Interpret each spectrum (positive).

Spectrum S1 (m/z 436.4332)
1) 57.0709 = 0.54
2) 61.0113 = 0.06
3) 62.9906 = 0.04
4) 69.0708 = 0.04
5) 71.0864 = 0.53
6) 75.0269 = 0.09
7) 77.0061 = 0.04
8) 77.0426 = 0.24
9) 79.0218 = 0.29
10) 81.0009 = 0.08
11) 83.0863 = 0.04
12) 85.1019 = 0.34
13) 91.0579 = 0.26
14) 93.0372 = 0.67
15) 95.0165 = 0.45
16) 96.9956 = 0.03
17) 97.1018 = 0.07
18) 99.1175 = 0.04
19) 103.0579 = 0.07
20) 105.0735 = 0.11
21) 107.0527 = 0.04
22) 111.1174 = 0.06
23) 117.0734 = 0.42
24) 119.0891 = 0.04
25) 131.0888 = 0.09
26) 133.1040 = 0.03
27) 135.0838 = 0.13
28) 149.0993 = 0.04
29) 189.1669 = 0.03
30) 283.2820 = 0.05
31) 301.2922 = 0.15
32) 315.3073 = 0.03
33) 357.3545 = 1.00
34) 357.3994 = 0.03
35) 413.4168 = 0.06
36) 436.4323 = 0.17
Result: Small ions: 111.1174 C8H15+, 97.1018 C7H13+, 85.1019 C6H13+, 71.0864 C5H11+. No formula scored well. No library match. It comes off at 2958 s.

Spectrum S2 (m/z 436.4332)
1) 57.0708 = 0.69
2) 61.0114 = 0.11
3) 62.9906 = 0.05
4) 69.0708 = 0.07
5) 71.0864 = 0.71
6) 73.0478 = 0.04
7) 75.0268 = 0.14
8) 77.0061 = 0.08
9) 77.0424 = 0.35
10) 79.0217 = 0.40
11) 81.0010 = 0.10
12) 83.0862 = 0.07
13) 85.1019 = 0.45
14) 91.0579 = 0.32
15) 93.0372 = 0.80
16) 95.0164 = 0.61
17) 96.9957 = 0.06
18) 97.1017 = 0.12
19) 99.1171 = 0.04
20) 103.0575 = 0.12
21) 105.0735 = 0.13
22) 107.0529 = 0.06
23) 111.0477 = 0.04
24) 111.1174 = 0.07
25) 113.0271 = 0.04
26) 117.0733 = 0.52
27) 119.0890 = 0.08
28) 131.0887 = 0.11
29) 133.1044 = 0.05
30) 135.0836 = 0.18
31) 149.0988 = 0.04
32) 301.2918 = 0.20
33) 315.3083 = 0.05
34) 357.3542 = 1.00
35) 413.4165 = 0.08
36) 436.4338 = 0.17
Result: Small ions: 111.1174 C8H15+, 97.1017 C7H13+, 85.1019 C6H13+, 83.0862 C6H11+, 71.0864 C5H11+. No formula scored well. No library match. It comes off at 2990 s.

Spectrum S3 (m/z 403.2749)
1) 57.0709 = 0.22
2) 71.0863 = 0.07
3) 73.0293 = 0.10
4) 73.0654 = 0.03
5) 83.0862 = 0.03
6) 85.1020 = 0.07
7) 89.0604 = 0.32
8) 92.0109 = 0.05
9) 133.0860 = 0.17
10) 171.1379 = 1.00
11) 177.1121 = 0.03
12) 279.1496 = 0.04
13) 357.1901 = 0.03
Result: Small ions: 133.0860 C6H13O3+, 89.0604 C4H9O2+, 85.1020 C6H13+, 73.0293 C3H5O2+, 71.0863 C5H11+. Often a marker: 133.0860 (polyethylene glycol unit), 89.0604 (polyethylene glycol unit); isomers are possible. No formula scored well. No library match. It comes off at 2548 s.

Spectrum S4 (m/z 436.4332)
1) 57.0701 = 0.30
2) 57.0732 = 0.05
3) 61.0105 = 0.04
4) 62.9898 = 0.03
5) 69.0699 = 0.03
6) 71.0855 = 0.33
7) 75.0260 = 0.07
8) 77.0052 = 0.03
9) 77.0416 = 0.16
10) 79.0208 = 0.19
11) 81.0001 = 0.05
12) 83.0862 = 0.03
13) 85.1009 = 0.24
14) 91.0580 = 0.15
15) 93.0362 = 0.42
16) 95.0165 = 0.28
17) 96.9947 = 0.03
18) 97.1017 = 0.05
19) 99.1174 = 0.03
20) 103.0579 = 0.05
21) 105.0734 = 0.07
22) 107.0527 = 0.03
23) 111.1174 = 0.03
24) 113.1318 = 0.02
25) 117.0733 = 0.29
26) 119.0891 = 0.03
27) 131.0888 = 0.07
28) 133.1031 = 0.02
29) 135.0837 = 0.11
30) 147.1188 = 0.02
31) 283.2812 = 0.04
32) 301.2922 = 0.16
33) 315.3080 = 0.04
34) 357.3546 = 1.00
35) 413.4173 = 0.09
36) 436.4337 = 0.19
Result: Small ions: 71.0855 C5H11+, 57.0701 C4H9+. No formula scored well. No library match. It comes off at 2704 s.

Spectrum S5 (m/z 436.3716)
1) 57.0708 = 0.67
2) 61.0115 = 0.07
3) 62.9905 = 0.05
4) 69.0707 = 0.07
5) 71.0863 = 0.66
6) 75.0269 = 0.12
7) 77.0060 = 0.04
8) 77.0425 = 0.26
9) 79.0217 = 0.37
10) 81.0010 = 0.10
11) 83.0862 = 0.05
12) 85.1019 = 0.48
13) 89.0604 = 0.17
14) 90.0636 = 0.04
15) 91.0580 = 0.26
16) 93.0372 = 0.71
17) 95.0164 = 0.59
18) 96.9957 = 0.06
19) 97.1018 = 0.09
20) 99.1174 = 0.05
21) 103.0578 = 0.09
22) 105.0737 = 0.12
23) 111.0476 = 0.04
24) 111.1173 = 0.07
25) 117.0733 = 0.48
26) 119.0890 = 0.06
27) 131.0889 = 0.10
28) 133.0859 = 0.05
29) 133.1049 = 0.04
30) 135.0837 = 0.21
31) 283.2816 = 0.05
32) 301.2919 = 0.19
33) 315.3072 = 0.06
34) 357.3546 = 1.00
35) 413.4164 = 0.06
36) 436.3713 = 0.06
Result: Tentative composition C24H51O6+. The selected precursor is its M+1 isotope peak. It comes off at 2612 s.

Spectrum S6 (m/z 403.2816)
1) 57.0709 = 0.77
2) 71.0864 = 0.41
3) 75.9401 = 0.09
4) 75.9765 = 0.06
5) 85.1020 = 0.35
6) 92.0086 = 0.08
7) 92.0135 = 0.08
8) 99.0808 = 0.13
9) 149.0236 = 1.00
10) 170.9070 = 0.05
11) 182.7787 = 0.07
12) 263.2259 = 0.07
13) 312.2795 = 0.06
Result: Small ions: 149.0236 C8H5O3+, 99.0808 C6H11O+, 85.1020 C6H13+. Often a marker: 149.0236 (phthalate); isomers are possible. No formula scored well. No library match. It comes off at 2572 s.

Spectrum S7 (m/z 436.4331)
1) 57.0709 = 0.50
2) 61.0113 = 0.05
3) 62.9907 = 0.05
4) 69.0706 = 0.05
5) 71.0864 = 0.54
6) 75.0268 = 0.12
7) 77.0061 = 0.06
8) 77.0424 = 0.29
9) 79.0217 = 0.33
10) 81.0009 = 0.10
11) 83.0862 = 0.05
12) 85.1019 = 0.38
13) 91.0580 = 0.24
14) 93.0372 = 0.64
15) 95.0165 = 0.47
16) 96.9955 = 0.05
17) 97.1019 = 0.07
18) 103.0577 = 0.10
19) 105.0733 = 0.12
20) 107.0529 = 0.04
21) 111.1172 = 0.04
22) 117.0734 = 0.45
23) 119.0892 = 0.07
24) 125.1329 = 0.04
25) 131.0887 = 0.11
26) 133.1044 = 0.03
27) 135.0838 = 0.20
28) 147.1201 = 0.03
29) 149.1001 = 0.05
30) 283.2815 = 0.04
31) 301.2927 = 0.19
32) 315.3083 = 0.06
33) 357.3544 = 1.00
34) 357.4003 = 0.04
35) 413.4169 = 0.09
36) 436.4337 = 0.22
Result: Small ions: 97.1019 C7H13+, 85.1019 C6H13+, 83.0862 C6H11+. No formula scored well. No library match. It comes off at 3043 s.

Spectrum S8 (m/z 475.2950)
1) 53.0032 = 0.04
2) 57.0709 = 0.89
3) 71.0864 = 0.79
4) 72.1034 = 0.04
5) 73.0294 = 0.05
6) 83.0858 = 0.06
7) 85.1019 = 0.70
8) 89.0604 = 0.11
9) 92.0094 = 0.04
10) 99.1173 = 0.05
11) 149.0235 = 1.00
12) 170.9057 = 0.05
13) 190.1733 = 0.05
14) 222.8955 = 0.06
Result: Small ions: 149.0235 C8H5O3+, 89.0604 C4H9O2+, 85.1019 C6H13+, 83.0858 C6H11+. Often a marker: 149.0235 (phthalate); isomers are possible. No formula scored well. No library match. It comes off at 2666 s.

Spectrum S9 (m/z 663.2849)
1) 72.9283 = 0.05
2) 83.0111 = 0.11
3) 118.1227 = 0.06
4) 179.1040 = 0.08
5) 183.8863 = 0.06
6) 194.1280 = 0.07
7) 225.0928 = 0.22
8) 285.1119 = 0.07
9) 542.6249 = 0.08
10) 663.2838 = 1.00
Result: Small ions: 118.1227 C6H16NO+. No formula scored well. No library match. It comes off at 2981 s.

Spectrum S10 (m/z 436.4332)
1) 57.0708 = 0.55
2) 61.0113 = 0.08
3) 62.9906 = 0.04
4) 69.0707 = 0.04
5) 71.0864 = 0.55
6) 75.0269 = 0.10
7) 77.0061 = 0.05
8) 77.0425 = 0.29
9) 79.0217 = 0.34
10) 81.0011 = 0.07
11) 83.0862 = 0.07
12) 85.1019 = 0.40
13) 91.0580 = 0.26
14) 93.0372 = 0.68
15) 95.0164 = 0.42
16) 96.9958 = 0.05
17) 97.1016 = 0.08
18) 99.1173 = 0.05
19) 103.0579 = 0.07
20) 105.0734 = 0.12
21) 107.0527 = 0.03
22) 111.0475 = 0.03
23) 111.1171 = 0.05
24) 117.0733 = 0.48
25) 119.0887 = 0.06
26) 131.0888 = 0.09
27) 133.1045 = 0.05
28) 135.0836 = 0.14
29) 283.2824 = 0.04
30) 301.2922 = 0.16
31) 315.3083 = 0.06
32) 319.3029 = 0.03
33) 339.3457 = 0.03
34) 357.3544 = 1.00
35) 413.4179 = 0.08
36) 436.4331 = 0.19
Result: Small ions: 111.1171 C8H15+, 97.1016 C7H13+, 85.1019 C6H13+, 83.0862 C6H11+, 71.0864 C5H11+. No formula scored well. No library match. It comes off at 2794 s.

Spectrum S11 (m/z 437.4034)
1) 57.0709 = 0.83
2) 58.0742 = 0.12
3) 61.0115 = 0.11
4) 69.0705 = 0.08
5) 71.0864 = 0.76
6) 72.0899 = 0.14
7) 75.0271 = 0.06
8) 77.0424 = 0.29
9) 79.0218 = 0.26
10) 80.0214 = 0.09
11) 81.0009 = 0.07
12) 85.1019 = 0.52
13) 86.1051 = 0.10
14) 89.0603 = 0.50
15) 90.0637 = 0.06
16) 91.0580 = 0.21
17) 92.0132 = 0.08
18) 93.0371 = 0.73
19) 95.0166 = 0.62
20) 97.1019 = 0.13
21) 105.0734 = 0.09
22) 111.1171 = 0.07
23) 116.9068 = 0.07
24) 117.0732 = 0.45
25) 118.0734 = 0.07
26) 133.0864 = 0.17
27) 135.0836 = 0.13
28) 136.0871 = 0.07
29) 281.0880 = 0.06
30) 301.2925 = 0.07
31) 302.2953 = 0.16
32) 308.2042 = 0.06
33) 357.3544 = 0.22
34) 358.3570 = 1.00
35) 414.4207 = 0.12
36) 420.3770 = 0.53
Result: Tentative composition C24H54NO5+. The selected precursor is its M+1 isotope peak. It comes off at 2875 s.

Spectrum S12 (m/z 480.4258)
1) 53.9845 = 0.03
2) 57.0708 = 0.31 C4H9+
3) 68.0346 = 0.03
4) 69.0709 = 0.04 C5H9+
5) 71.0864 = 0.36 C5H11+
6) 73.0657 = 0.06 C4H9O+
7) 85.1020 = 0.24 C6H13+
8) 89.0604 = 0.96
9) 97.1016 = 0.08 C7H13+
10) 107.0705 = 0.06 C4H11O3+
11) 133.0860 = 0.38
12) 176.2236 = 0.04
13) 177.1120 = 0.09
14) 239.1488 = 0.11
15) 333.7468 = 0.05
16) 463.3994 = 1.00
Result: C26H58NO6+; most likely C26H54O6 as [M+NH4]+. No structure assigned. It comes off at 2876 s.
Structure candidates for C26H54O6 [M+NH4]+, most likely first: 2-[2-[2-[2-(2-hexadecoxyethoxy)ethoxy]ethoxy]ethoxy]ethanol, CCCCCCCCCCCCCCCCOCCOCCOCCOCCOCCO 0.48; something else 0.52

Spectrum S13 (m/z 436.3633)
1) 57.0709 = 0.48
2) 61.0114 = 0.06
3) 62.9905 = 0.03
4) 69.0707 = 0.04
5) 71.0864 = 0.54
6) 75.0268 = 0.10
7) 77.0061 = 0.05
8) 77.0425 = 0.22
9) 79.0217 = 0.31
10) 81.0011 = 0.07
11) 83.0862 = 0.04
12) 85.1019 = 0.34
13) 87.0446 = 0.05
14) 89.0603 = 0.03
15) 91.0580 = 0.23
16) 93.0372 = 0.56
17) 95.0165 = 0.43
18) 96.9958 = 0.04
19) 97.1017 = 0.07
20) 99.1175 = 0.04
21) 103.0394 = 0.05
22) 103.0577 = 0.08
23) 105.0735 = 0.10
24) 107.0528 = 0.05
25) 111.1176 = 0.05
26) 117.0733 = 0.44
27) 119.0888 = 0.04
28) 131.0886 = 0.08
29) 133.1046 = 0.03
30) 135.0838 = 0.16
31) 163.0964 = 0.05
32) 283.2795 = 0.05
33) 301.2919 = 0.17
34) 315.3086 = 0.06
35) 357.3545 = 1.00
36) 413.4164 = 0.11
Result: Small ions: 97.1017 C7H13+, 85.1019 C6H13+, 71.0864 C5H11+. No formula scored well. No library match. It comes off at 2679 s.

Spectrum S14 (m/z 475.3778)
1) 53.0031 = 0.03
2) 57.0709 = 1.00 C4H9+
3) 69.9411 = 0.02
4) 71.0864 = 0.81 C5H11+
5) 85.1019 = 0.74 C6H13+
6) 92.0102 = 0.04
7) 99.1175 = 0.09 C7H15+
8) 127.1493 = 0.03
9) 149.0234 = 0.94 C8H5O3+
10) 164.8492 = 0.02
11) 167.0341 = 0.04
12) 170.8517 = 0.02
13) 348.3374 = 0.02
14) 374.2914 = 0.03
15) 425.1579 = 0.02
16) 465.7549 = 0.03
Result: C30H51O4+; most likely C30H50O4 as [M+H]+. No structure assigned. Class: Benzene and substituted derivatives. It comes off at 2806 s.
Structure candidates for C30H50O4 [M+H]+, most likely first: bis(9-methyldecyl) benzene-1,2-dicarboxylate, CC(C)CCCCCCCCOC(=O)c1ccccc1C(=O)OCCCCCCCCC(C)C 0.15; Diundecyl phthalate, CCCCCCCCCCCOC(=O)c1ccccc1C(=O)OCCCCCCCCCCC 0.07; bis(3,7,7-trimethyloctyl) benzene-1,2-dicarboxylate, CC(CCCC(C)(C)C)CCOC(=O)c1ccccc1C(=O)OCCC(C)CCCC(C)(C)C 0.05; something else 0.73

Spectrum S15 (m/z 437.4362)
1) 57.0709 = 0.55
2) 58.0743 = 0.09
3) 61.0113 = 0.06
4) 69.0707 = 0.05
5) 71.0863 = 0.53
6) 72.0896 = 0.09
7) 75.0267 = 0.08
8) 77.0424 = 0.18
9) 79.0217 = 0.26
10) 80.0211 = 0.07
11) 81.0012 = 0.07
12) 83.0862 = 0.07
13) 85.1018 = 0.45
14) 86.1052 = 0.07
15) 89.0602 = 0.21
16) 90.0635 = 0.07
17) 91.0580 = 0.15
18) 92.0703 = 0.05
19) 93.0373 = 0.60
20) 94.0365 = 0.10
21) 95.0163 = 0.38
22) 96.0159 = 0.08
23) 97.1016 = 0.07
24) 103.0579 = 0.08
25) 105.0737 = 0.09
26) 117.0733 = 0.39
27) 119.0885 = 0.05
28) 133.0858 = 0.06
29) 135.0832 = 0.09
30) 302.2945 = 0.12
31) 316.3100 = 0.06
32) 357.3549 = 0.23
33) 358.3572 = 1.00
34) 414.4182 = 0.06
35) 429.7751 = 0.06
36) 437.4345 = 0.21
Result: Small ions: 97.1016 C7H13+, 89.0602 C4H9O2+, 85.1018 C6H13+, 83.0862 C6H11+, 71.0863 C5H11+, 69.0707 C5H9+. Often a marker: 89.0602 (polyethylene glycol unit); isomers are possible. No formula scored well. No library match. It comes off at 2625 s.

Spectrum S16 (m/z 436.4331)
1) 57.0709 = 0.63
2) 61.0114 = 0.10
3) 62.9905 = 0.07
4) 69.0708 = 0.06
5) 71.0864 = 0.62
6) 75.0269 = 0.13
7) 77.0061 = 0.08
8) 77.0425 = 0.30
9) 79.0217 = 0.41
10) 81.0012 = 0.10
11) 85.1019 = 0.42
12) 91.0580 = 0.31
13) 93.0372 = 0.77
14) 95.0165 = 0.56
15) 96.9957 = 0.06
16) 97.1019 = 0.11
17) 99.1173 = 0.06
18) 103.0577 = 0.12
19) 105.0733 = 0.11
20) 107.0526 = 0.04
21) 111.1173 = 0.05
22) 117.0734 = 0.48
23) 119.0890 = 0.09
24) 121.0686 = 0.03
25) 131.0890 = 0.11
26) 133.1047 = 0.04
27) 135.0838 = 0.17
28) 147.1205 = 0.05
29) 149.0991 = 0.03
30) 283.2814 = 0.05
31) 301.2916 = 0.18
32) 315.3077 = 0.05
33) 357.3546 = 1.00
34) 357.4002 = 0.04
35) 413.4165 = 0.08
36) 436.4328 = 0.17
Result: Small ions: 99.1173 C7H15+, 97.1019 C7H13+, 85.1019 C6H13+. No formula scored well. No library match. It comes off at 3096 s.

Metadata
Instrument: Q Exactive
Material: sewage sludge
Method: iterative inclusion list acquisition
Data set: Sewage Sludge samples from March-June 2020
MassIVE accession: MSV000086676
